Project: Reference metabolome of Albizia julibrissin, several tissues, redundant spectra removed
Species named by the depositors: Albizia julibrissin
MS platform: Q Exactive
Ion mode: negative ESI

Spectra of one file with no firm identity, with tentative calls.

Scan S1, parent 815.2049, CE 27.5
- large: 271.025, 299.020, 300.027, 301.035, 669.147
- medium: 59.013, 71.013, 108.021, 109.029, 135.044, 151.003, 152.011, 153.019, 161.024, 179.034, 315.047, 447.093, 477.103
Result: Mass differences fit C6H10O4 to 669.147. Low-mass fragments fit 108.021 C4H2N3O-.

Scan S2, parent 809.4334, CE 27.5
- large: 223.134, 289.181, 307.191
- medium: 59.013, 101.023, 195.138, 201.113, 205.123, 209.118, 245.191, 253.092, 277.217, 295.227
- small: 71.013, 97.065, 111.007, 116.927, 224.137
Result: Best ion formula, uncertain: C42H65O15-.
Peak assignments: 201.113 = C10H17O4-; 209.118 = C12H17O3-; 223.134 = C13H19O3-; 245.191 = C17H25O-; 277.217 = C18H29O2-; 289.181 = C18H25O3-; 295.227 = C18H31O3-; 307.191 = C18H27O4-

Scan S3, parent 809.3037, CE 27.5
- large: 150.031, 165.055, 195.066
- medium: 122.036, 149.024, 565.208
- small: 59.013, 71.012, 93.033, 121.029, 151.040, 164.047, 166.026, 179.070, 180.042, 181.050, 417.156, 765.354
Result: Low-mass fragments fit 166.026 C6H4N3O3-, 150.031 C6H4N3O2-, 122.036 C5H4N3O-.

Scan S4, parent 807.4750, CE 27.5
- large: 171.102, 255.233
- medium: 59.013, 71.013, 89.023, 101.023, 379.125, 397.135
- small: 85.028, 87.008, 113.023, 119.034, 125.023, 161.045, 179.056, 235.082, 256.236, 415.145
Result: C40H71O16-; most likely C40H72O16 as [M-H]-. No structure assigned.
Peak assignments: 171.102 = C9H15O3-; 235.082 = C9H15O7-; 255.233 = C16H31O2-; 379.125 = C15H23O11-; 397.135 = C15H25O12-; 415.145 = C15H27O13-

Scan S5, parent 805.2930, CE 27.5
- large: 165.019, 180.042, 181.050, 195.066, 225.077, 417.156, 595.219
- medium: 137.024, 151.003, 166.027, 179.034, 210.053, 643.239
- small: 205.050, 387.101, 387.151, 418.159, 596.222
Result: Tentatively COc1cc(C(O)C(CO)Oc2c(OC)cc(C3OCC4C(c5cc(OC)c(OC6OC(CO)C(O)C(O)C6O)c(OC)c5)OCC34)cc2OC)cc(OC)c1O or a related isomer (C39H50O18, [M-H]-). Class: Lignan glycosides.
Peak assignments: 137.024 = C7H5O3-; 165.019 = C8H5O4-; 166.027 = C8H6O4-•; 179.034 = C9H7O4-; 180.042 = C9H8O4-•; 181.050 = C9H9O4-; 195.066 = C10H11O4-; 205.050 = C11H9O4-; 210.053 = C10H10O5-•; 225.077 = C11H13O5-; 387.151 = C14H27O12-; 417.156 = C22H25O8-; 595.219 = C32H35O11-; 643.239 = C33H39O13- loss of C6H10O5

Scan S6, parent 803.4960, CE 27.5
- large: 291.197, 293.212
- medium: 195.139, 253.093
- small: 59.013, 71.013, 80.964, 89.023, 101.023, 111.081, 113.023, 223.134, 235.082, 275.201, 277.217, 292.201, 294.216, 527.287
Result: Best ion formula, uncertain: C45H71O12-.
Peak assignments: 195.139 = C12H19O2-; 223.134 = C13H19O3-; 253.093 = C9H17O8-; 275.201 = C18H27O2-; 291.197 = C18H27O3-; 293.212 = C18H29O3-; 527.287 = C27H43O10-

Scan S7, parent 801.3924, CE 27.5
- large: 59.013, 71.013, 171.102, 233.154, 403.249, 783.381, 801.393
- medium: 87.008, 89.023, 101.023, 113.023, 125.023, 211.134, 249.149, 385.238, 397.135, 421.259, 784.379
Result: Best ion formula, uncertain: C39H61O17-.
Peak assignments: 171.102 = C9H15O3-; 211.134 = C12H19O3-; 233.154 = C15H21O2-; 249.149 = C15H21O3-; 385.238 = C24H33O4-; 397.135 = C15H25O12-; 403.249 = C24H35O5-; 421.259 = C24H37O6-; 783.381 = C39H59O16- loss of H2O; 801.393 = precursor

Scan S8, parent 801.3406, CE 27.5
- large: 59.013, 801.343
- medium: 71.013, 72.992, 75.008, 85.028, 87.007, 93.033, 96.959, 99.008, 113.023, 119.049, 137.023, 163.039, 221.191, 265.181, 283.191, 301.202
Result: No annotation.

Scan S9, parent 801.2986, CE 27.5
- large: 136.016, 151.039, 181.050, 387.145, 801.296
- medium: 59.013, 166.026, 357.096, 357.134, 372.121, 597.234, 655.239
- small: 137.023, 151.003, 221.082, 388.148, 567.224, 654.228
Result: Best ion formula, uncertain: C40H49O17-.
Peak assignments: 151.039 = C8H7O3-; 166.026 = C8H6O4-•; 181.050 = C9H9O4-; 221.082 = C12H13O4-; 357.134 = C20H21O6-; 372.121 = C20H20O7-•; 387.145 = C21H23O7-; 567.224 = C31H35O10-; 597.234 = C32H37O11-; 655.239 = C34H39O13- loss of C6H10O4; 801.296 = precursor

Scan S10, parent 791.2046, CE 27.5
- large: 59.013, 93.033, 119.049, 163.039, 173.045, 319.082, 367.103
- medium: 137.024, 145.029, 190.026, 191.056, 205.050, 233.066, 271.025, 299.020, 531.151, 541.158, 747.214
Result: Best ion formula, uncertain: C36H39O20-.
Peak assignments: 145.029 = C9H5O2-; 163.039 = C9H7O3-; 173.045 = C7H9O5-; 190.026 = C10H6O4-•; 191.056 = C7H11O6-; 205.050 = C11H9O4-; 233.066 = C9H13O7-; 319.082 = C16H15O7-; 367.103 = C17H19O9-; 531.151 = C26H27O12-; 541.158 = C24H29O14-; 747.214 = C35H39O18- loss of CO2

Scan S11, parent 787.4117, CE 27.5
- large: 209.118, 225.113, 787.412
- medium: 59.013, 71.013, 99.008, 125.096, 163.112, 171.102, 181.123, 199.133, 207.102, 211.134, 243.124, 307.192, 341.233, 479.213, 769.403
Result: Mass differences fit H2O to 769.403. Low-mass fragments fit 171.102 C9H15O3-.

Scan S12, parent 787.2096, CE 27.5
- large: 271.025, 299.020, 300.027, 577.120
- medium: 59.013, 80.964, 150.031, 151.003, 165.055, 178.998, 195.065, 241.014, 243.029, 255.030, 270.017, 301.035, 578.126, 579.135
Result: Best ion formula, uncertain: C37H39O19-.
Peak assignments: 150.031 = C8H6O3-•; 165.055 = C9H9O3-; 243.029 = C13H7O5-; 300.027 = C15H8O7-•; 301.035 = C15H9O7-; 577.120 = C26H25O15-; 579.135 = C26H27O15-

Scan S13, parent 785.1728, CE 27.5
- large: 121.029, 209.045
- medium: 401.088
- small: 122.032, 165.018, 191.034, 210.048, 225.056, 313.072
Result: Best ion formula, uncertain: C40H33O17-.

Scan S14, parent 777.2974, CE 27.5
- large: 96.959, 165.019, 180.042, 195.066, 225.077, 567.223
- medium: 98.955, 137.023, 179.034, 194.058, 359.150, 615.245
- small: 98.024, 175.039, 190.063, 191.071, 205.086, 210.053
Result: C38H49O17-; most likely C38H50O17 as [M-H]-. No structure assigned.
Peak assignments: 165.019 = C8H5O4-; 175.039 = C10H7O3-; 179.034 = C9H7O4-; 180.042 = C9H8O4-•; 191.071 = C11H11O3-; 194.058 = C10H10O4-•; 195.066 = C10H11O4-; 205.086 = C12H13O3-; 225.077 = C11H13O5-; 359.150 = C20H23O6-; 567.223 = C31H35O10-; 615.245 = C32H39O12- loss of C6H10O5

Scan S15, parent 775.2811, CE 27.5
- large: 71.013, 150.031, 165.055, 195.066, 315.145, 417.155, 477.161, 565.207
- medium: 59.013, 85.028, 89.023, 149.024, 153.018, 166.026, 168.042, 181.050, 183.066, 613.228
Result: Mass differences fit C6H10O5 to 613.228. Low-mass fragments fit 168.042 C6H6N3O3-, 150.031 C6H4N3O2-.
